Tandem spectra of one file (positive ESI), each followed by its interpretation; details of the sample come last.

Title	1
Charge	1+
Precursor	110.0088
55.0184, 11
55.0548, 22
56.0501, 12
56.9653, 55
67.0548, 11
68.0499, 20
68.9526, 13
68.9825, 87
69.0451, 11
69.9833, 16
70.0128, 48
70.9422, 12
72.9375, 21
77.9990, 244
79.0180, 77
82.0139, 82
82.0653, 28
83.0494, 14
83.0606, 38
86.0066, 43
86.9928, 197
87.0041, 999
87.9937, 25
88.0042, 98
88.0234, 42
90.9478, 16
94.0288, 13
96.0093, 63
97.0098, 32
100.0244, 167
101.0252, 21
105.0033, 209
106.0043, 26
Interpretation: Reads as magnesium adduct ion (MgC3H4NO2+). Confidence 0.94. Retention 1.6 min.

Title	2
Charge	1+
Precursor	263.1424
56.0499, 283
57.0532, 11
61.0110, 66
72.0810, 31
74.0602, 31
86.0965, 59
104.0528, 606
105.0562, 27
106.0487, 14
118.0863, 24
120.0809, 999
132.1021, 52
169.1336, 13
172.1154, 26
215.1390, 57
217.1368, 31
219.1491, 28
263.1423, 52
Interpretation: Likely formula C11H22N2O3S ([M+H]+, ion C11H23N2O3S+). Likely class: Carboxylic acids and derivatives. Confidence 1.00. Retention 1.6 min.
Assigned peaks: 56.0499 C3H6N+; 61.0110 C2H5S+; 86.0965 C5H12N+; 104.0528 C4H10NS+; 120.0809 C8H10N+; 132.1021 C6H14NO2+; 215.1390 C10H19N2O3+ (CH4S lost); 263.1423 C11H23N2O3S+ precursor
Structure candidates for C11H22N2O3S [M+H]+, most likely first: methionylisoleucine, CCC(C)C(NC(=O)C(N)CCSC)C(=O)O (0.30); not listed (0.70)

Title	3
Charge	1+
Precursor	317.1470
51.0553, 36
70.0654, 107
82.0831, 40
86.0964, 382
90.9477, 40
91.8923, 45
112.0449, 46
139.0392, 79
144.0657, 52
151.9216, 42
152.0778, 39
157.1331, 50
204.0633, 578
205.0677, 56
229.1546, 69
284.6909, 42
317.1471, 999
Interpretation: [M+Na]+ of C15H22N2O4; probably H-Leu-Tyr-OH, CC(C)CC(N)C(=O)NC(Cc1ccc(O)cc1)C(=O)O or a near isomer. Likely class: Carboxylic acids and derivatives. Confidence 0.74. Retention 1.6 min.
Assigned peaks: 70.0654 C4H8N+; 86.0964 C5H12N+; 139.0392 C7H7O3+; 144.0657 C6H10NO3+; 157.1331 C8H17N2O+; 204.0633 C9H11NNaO3+; 229.1546 C11H21N2O3+ (C4HNaO lost); 317.1471 C15H22N2NaO4+ precursor
Structure candidates for C15H22N2O4 [M+Na]+, most likely first: H-Leu-Tyr-OH, CC(C)CC(N)C(=O)NC(Cc1ccc(O)cc1)C(=O)O (0.24); Ile-Tyr, CCC(C)C(N)C(=O)NC(Cc1ccc(O)cc1)C(=O)O (0.18); H-Tyr-Leu-OH, CC(C)CC(NC(=O)C(N)Cc1ccc(O)cc1)C(=O)O (0.03); not listed (0.55)

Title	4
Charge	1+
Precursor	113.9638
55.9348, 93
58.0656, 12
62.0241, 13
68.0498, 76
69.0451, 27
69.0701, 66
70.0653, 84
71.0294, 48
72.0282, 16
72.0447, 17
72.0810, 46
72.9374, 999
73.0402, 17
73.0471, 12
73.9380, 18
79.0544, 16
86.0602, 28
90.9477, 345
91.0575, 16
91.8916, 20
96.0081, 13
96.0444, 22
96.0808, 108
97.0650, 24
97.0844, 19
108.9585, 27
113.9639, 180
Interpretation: Reads as iron adduct ion (FeC2H4NO+). Confidence 0.97. Retention 1.6 min.

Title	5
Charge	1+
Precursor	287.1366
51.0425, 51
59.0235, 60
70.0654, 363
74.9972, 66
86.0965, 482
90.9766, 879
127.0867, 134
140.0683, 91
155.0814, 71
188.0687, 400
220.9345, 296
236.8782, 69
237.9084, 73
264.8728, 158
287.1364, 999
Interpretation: Likely formula C14H20N2O3 ([M+Na]+, ion C14H20N2NaO3+). Confidence 0.72. Retention 1.6 min.
Assigned peaks: 70.0654 C4H8N+; 86.0965 C5H12N+; 127.0867 C6H11N2O+; 140.0683 C5H11NNaO2+; 155.0814 C7H11N2O2+; 188.0687 C9H11NNaO2+ (C5H9NO lost); 287.1364 C14H20N2NaO3+ precursor

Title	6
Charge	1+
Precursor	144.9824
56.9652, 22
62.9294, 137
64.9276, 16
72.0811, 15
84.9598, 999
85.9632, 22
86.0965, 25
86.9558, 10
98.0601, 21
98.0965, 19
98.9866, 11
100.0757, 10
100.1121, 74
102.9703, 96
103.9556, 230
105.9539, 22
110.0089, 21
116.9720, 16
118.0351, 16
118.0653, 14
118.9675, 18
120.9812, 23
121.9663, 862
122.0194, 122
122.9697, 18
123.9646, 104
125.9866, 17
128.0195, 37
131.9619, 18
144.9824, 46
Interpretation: Reads as inorganic or metal-containing ion. Confidence 0.80. Retention 1.6 min.

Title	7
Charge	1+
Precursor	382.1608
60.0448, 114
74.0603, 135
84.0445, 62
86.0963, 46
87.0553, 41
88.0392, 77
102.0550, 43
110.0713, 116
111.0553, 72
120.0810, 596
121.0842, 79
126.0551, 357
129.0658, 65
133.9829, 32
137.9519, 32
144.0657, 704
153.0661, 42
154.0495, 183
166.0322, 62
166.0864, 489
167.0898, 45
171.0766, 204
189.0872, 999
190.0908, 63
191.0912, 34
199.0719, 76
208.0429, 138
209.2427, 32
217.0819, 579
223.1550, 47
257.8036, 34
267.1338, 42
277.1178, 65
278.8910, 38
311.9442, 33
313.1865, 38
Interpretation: [M+H]+ of C17H23N3O7; probably Ser-Glu-Phe, NC(CO)C(=O)NC(CCC(=O)O)C(=O)NC(Cc1ccccc1)C(=O)O or a near isomer. Confidence 0.73. Retention 1.6 min.
Assigned peaks: 60.0448 C2H6NO+; 74.0603 C3H8NO+; 84.0445 C4H6NO+; 86.0963 C5H12N+; 87.0553 C3H7N2O+; 88.0392 C3H6NO2+; 102.0550 C4H8NO2+; 110.0713 C5H8N3+; 111.0553 C5H7N2O+; 120.0810 C8H10N+; 126.0551 C6H8NO2+; 129.0658 C5H9N2O2+; 144.0657 C6H10NO3+; 153.0661 C7H9N2O2+; 154.0495 C7H8NO3+; 166.0864 C9H12NO2+; 171.0766 C7H11N2O3+; 189.0872 C7H13N2O4+; 199.0719 C8H11N2O4+; 217.0819 C8H13N2O5+; 267.1338 C13H19N2O4+; 277.1178 C14H17N2O4+
Structure candidates for C17H23N3O7 [M+H]+, most likely first: Ser-Glu-Phe, NC(CO)C(=O)NC(CCC(=O)O)C(=O)NC(Cc1ccccc1)C(=O)O (0.73); not listed (0.27)

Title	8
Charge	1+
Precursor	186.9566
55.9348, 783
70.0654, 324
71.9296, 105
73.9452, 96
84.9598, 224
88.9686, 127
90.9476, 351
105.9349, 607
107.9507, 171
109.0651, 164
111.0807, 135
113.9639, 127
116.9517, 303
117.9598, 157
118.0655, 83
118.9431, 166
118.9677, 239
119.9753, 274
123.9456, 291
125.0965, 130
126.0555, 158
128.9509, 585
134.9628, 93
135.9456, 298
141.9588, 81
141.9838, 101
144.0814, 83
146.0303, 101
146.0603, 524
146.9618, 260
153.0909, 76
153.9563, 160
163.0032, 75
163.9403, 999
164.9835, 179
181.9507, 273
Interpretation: Reads as inorganic or metal-containing ion. Confidence 0.80. Retention 1.7 min.

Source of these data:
Organism or sample type: Homo sapiens
Acquired on: Q Exactive
Preparation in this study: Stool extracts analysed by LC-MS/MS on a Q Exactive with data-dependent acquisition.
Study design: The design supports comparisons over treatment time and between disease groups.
This injection: material: feces; time: week 0; clinical group: Crohn's disease
Data set: Untargeted Metabolomics Samples UCSD
Keywords: untargeted metabolomics, LCMS
MassIVE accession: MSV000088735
